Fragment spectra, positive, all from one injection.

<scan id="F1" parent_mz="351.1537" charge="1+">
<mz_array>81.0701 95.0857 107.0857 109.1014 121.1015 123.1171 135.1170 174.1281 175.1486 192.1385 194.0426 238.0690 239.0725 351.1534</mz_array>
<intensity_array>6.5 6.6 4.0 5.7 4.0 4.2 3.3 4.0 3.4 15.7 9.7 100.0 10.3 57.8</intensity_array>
<annotation>"C6H9+" "C7H11+" "C8H11+" "C8H13+" "" "C9H15+" "" "" "" "C12H18NO+" "C7H9NNaO4+" "C9H13NNaO5+" "" "C15H24N2NaO6+ precursor"</annotation>
</scan>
Ion C15H24N2NaO6+, likely [M+Na]+ of C15H24N2O6; structure open. Class: Carboxylic acids and derivatives. This ion alone may not settle the call. Retention time: 2.6 min.

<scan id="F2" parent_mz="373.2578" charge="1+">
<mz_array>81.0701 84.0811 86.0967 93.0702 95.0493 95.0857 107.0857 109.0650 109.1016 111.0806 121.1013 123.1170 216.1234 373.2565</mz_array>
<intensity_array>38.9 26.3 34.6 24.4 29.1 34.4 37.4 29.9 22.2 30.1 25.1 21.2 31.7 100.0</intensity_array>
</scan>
Small ions: 123.1170 C9H15+, 111.0806 C7H11O+, 109.1016 C8H13+, 109.0650 C7H9O+, 107.0857 C8H11+, 95.0857 C7H11+, 95.0493 C6H7O+, 93.0702 C7H9+, 86.0967 C5H12N+, 84.0811 C5H10N+, 81.0701 C6H9+. No formula scored well. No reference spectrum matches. Retention time: 2.7 min.

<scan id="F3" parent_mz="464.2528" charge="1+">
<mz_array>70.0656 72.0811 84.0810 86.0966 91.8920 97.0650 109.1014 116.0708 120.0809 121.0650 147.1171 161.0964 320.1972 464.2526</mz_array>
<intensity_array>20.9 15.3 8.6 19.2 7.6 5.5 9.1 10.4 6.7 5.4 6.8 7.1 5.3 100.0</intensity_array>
<annotation>"C4H8N+" "C4H10N+" "C5H10N+" "C5H12N+" "" "C6H9O+" "C8H13+" "C5H10NO2+" "C8H10N+" "C8H9O+" "C11H15+" "C11H13O+" "C17H26N3O3+" "C25H35N3NaO4+ precursor"</annotation>
</scan>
Tentative composition C25H35N3NaO4+. This ion alone may not settle the call. Retention time: 2.5 min.

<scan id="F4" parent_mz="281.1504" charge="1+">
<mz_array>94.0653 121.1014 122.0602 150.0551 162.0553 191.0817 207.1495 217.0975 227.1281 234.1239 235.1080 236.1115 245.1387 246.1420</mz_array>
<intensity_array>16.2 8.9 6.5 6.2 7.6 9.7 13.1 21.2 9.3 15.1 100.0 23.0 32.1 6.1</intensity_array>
<annotation>"C6H8N+" "" "C7H8NO+" "C8H8NO2+" "C9H8NO2+" "C10H11N2O2+" "C12H19N2O+" "C12H13N2O2+" "C12H19O4+" "" "C12H15N2O3+" "" "" ""</annotation>
</scan>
Tentative composition C14H21N2O4+. This ion alone may not settle the call. Retention time: 2.6 min.

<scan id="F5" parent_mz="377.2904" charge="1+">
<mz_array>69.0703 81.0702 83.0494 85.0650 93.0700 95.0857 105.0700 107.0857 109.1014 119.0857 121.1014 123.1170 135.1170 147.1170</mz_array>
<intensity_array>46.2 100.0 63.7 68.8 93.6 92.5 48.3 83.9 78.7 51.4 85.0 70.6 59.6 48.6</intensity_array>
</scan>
Small ions: 147.1170 C11H15+, 135.1170 C10H15+, 123.1170 C9H15+, 119.0857 C9H11+, 109.1014 C8H13+, 107.0857 C8H11+, 105.0700 C8H9+, 95.0857 C7H11+, 93.0700 C7H9+, 85.0650 C5H9O+, 83.0494 C5H7O+, 81.0702 C6H9+, 69.0703 C5H9+. No formula scored well. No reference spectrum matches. Retention time: 2.7 min.

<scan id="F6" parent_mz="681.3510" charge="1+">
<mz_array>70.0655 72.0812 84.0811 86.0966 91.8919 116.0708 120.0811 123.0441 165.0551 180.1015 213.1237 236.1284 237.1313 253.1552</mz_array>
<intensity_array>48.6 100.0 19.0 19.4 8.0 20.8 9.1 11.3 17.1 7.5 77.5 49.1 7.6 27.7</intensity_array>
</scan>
Small ions: 123.0441 C7H7O2+, 120.0811 C8H10N+, 116.0708 C5H10NO2+, 86.0966 C5H12N+, 84.0811 C5H10N+, 72.0812 C4H10N+, 70.0655 C4H8N+. No formula scored well. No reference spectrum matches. Retention time: 2.6 min.

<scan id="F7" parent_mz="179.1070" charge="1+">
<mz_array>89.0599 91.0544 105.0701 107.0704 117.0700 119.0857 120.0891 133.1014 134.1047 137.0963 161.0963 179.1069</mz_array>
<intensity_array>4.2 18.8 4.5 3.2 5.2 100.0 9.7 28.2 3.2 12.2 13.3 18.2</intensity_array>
<annotation>"" "C7H7+" "C8H9+" "" "C9H9+" "C9H11+" "" "C10H13+" "" "C9H13O+" "C11H13O+" "C11H15O2+ precursor"</annotation>
</scan>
Ion C11H15O2+, likely [M+H]+ of C11H14O2; structure open. Retention time: 2.5 min.

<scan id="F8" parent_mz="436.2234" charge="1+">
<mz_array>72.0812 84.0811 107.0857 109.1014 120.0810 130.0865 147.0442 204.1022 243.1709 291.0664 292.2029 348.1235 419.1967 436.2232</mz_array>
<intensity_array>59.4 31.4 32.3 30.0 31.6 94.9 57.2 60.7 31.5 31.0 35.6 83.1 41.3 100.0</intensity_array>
<annotation>"C4H10N+" "C5H10N+" "C8H11+" "C8H13+" "C8H10N+" "C6H12NO2+" "C9H7O2+" "C12H14NO2+" "C12H23N2O3+" "C18H11O4+" "" "C21H18NO4+" "C25H27N2O4+" "C25H30N3O4+ precursor"</annotation>
</scan>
Tentative composition C25H30N3O4+. A better scan would help confirm this. Retention time: 2.7 min.

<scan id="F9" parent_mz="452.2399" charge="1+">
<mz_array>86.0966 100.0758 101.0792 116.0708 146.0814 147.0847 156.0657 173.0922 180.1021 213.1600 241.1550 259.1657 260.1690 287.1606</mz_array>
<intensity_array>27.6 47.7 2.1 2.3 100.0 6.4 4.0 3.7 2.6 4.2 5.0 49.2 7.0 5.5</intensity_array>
<annotation>"C5H12N+" "C5H10NO+" "" "" "C6H12NO3+" "" "" "" "" "C11H21N2O2+" "C12H21N2O3+" "C12H23N2O4+" "" "C13H23N2O5+"</annotation>
</scan>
Ion C22H34N3O7+, likely [M+H]+ of C22H33N3O7; structure open. Retention time: 2.7 min.

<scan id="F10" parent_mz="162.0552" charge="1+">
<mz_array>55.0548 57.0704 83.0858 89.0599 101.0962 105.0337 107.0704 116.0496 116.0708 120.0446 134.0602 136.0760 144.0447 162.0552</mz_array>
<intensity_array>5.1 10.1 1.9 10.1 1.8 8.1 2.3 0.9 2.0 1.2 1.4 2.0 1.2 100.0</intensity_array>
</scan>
Tentative composition C9H8NO2+. Retention time: 2.6 min.

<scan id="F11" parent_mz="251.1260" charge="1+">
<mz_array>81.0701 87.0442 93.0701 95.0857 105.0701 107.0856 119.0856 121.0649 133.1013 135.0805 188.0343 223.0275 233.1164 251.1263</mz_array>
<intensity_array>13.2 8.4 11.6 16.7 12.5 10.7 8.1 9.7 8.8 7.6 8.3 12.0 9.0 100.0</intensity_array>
<annotation>"C6H9+" "C4H7O2+" "C7H9+" "C7H11+" "C8H9+" "C8H11+" "C9H11+" "C8H9O+" "C10H13+" "C9H11O+" "" "" "" "C12H20NaO4+ precursor"</annotation>
</scan>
Tentatively the lipid FA 12:2;O2 (C12H20O4, [M+Na]+). A better scan would help confirm this. Retention time: 2.5 min.

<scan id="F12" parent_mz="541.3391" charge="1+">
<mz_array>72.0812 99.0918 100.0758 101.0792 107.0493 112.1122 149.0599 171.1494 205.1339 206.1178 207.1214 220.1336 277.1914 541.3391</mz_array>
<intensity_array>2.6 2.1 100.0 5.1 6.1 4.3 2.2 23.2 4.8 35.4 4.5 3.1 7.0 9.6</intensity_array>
<annotation>"" "" "C5H10NO+" "" "C7H7O+" "C7H14N+" "" "C9H19N2O+" "C12H17N2O+" "C12H16NO2+" "" "" "C16H25N2O2+" "C30H45N4O5+ precursor"</annotation>
</scan>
Tentative composition C30H45N4O5+. Class: Phenols. Retention time: 2.6 min.

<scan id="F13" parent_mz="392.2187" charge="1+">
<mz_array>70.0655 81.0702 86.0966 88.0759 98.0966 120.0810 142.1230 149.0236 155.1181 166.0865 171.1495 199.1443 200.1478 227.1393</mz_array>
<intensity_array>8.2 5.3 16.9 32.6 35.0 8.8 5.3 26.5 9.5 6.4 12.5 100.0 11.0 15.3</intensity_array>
<annotation>"C4H8N+" "C6H9+" "C5H12N+" "C4H10NO+" "C6H12N+" "C8H10N+" "C8H16NO+" "C8H5O3+" "C8H15N2O+" "C9H12NO2+" "C9H19N2O+" "C10H19N2O2+" "" "C11H19N2O3+"</annotation>
</scan>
Tentative composition C20H30N3O5+. Retention time: 2.5 min.

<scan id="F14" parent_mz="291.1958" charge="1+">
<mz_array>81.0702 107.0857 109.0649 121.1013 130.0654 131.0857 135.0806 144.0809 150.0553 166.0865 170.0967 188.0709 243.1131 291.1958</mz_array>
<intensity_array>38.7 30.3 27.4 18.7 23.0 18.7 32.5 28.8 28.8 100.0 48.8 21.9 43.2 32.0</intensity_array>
<annotation>"C6H9+" "C8H11+" "C7H9O+" "" "" "C10H11+" "C9H11O+" "" "" "" "" "" "" "C18H27O3+ precursor"</annotation>
</scan>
Ion formula C18H27O3+; adduct and structure open. A better scan would help confirm this. Retention time: 2.7 min.

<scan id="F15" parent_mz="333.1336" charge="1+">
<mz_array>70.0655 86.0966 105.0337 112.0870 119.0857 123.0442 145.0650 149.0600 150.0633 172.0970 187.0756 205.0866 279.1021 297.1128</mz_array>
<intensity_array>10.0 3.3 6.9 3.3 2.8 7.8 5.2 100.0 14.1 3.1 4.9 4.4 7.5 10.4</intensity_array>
<annotation>"" "" "C7H5O+" "" "" "C7H7O2+" "C10H9O+" "C9H9O2+" "" "" "C12H11O2+" "C12H13O3+" "C18H15O3+" "C18H17O4+"</annotation>
</scan>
Tentative composition C18H21O6+. Retention time: 2.5 min.

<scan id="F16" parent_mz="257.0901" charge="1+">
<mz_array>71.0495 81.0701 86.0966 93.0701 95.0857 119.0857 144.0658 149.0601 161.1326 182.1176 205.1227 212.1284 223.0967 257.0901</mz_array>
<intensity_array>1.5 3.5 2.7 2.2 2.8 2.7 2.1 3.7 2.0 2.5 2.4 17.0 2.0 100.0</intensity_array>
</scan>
Ion formula C12H14N2NaO3+; adduct and structure open. This ion alone may not settle the call. Retention time: 2.6 min.

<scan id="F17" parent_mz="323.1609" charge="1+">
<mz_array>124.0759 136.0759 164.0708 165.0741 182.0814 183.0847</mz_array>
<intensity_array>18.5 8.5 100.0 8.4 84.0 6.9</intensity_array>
<annotation>"C7H10NO+" "C8H10NO+" "C9H10NO2+" "" "C9H12NO3+" ""</annotation>
</scan>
Tentative composition C16H23N2O5+. Retention time: 2.6 min.

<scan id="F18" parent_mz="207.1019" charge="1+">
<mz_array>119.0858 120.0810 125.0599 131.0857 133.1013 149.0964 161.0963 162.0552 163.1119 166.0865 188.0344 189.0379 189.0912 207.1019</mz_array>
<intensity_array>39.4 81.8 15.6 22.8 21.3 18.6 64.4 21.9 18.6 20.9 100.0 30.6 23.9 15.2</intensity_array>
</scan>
Precursor loses H2O to 189.0912, CO2 to 163.1119, CH2O2 to 161.0963, C2H2O3 to 133.1013. Small ions: 166.0865 C9H12NO2+, 163.1119 C11H15O+, 149.0964 C10H13O+, 133.1013 C10H13+, 131.0857 C10H11+, 125.0599 C7H9O2+, 119.0858 C9H11+. No formula scored well. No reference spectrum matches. Retention time: 2.5 min.

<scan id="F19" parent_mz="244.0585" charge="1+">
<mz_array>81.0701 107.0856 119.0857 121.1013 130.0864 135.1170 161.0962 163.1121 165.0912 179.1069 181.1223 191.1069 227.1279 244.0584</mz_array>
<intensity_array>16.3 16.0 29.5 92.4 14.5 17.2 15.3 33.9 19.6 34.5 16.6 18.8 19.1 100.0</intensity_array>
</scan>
Ion formula C11H11NNaO4+; adduct and structure open. This ion alone may not settle the call. Much of the strong signal is not assigned to this ion. Retention time: 2.6 min.

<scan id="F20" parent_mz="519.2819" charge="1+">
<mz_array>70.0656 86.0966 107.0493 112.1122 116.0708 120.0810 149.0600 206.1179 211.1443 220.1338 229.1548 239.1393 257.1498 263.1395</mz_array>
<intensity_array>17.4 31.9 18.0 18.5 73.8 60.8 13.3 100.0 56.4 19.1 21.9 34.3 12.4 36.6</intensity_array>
<annotation>"C4H8N+" "C5H12N+" "C7H7O+" "C7H14N+" "C5H10NO2+" "C8H10N+" "C9H9O2+" "C12H16NO2+" "C11H19N2O2+" "C13H18NO2+" "C11H21N2O3+" "C12H19N2O3+" "C12H21N2O4+" "C14H19N2O3+"</annotation>
</scan>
Ion C26H39N4O7+, likely [M+H]+ of C26H38N4O7; structure open. Retention time: 2.7 min.

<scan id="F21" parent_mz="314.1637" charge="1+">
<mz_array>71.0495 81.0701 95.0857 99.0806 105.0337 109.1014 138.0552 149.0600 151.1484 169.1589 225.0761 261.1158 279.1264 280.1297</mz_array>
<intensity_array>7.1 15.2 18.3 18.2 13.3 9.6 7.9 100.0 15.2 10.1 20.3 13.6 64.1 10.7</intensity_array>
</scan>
Precursor loses H2O + NH3 to 279.1264. Small ions: 169.1589 C11H21O+, 151.1484 C11H19+, 138.0552 C7H8NO2+, 109.1014 C8H13+, 99.0806 C6H11O+, 95.0857 C7H11+, 81.0701 C6H9+, 71.0495 C4H7O+. Formula candidates: C12H28NO6S+ (score 0.09, explains 80%). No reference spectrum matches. Retention time: 2.6 min.

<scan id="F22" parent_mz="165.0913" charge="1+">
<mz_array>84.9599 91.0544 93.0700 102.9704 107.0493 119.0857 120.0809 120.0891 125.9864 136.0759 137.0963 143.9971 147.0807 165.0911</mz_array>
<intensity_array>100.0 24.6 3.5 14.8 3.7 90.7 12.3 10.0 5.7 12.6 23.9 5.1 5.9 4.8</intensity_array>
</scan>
Precursor loses CO to 137.0963, CH2O2 to 119.0857. Small ions: 137.0963 C9H13O+, 136.0759 C8H10NO+, 120.0809 C8H10N+, 119.0857 C9H11+, 91.0544 C7H7+. No formula scored well. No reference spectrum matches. Retention time: 2.5 min.

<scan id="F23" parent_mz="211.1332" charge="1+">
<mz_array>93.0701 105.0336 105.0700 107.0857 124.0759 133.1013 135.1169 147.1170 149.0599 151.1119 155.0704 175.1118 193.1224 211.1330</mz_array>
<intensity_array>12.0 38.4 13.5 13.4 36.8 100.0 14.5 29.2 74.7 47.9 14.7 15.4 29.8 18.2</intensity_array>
<annotation>"C7H9+" "C7H5O+" "C8H9+" "C8H11+" "" "C10H13+" "C10H15+" "C11H15+" "C9H9O2+" "C10H15O+" "C8H11O3+" "C12H15O+" "C12H17O2+" "C12H19O3+ precursor"</annotation>
</scan>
Tentatively Jasmonic acid, CCC=CCC1C(=O)CCC1CC(=O)O (C12H18O3, [M+H]+). Retention time: 2.6 min.
Candidates for C12H18O3 [M+H]+, with the chance of each: Jasmonic acid, CCC=CCC1C(=O)CCC1CC(=O)O (0.52); none of these (0.48)

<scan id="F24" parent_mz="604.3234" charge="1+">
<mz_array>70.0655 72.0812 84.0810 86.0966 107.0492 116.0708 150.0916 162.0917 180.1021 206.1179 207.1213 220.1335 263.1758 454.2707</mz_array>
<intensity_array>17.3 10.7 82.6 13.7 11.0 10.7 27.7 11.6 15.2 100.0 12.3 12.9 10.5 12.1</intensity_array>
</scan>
Small ions: 150.0916 C9H12NO+, 116.0708 C5H10NO2+, 107.0492 C7H7O+, 86.0966 C5H12N+, 84.0810 C5H10N+, 72.0812 C4H10N+, 70.0655 C4H8N+. Formula candidates: C31H46N3O9+ (score 0.47, explains 97%). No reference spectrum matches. Retention time: 2.5 min.

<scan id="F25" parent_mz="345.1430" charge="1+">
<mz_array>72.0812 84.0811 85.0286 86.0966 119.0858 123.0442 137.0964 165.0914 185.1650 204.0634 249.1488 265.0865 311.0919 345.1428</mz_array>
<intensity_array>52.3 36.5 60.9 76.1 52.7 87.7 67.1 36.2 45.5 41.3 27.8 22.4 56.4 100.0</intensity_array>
<annotation>"C4H10N+" "C5H10N+" "C4H5O2+" "C5H12N+" "C9H11+" "C7H7O2+" "C9H13O+" "C10H13O2+" "" "C9H11NNaO3+" "C15H21O3+" "" "" "C16H22N2NaO5+ precursor"</annotation>
</scan>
Tentative composition C16H22N2NaO5+. This ion alone may not settle the call. Retention time: 2.6 min.

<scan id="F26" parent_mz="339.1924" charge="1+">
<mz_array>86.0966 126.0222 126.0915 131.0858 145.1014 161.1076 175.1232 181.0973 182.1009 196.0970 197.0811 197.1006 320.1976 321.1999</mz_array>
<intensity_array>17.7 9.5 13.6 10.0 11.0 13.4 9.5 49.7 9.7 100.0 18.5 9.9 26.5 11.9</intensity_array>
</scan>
Small ions: 161.1076 C10H13N2+, 145.1014 C11H13+, 131.0858 C10H11+, 126.0915 C7H12NO+, 86.0966 C5H12N+. No formula scored well. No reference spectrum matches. Retention time: 2.5 min.

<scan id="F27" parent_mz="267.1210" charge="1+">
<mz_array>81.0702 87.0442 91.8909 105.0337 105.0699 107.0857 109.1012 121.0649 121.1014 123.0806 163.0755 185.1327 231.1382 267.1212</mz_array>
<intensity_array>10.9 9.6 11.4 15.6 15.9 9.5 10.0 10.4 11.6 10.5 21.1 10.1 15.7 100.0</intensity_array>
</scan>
Small ions: 123.0806 C8H11O+, 121.0649 C8H9O+, 109.1012 C8H13+, 107.0857 C8H11+, 105.0699 C8H9+, 87.0442 C4H7O2+, 81.0702 C6H9+. No formula scored well. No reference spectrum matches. Retention time: 2.5 min.

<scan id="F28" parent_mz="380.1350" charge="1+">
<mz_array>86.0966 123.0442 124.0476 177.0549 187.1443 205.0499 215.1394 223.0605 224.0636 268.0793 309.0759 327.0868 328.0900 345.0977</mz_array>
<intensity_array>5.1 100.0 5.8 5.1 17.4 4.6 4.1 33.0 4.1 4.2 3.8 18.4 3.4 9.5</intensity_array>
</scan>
Small ions: 123.0442 C7H7O2+, 86.0966 C5H12N+. No formula scored well. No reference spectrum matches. Retention time: 2.6 min.

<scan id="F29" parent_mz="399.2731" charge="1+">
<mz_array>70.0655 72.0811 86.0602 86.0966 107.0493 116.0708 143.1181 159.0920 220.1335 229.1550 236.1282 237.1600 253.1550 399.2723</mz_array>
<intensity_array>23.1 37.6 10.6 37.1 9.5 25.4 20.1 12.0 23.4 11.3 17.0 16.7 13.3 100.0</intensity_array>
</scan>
Small ions: 159.0920 C10H11N2+, 143.1181 C7H15N2O+, 116.0708 C5H10NO2+, 107.0493 C7H7O+, 86.0966 C5H12N+, 86.0602 C4H8NO+, 72.0811 C4H10N+, 70.0655 C4H8N+. No formula scored well. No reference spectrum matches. Retention time: 2.7 min.

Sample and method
Sample origin: Mus musculus
Mass spectrometer: Q Exactive
Method: C18 positive mode DDA Q Exactive
Material: feces
Title: Maternal Infant Mouse Antibiotics
